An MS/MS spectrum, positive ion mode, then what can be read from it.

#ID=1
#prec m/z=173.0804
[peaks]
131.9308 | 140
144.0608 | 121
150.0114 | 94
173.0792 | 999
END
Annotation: Best ion formula, uncertain: C8H13O4+. Possibly formed in the source. RT = 2.7 min

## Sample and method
Instrument: maXis
This injection: run type: blank; method: C18 reverse phase, ESI positive, maXis
Dataset: Shiseido skin samples
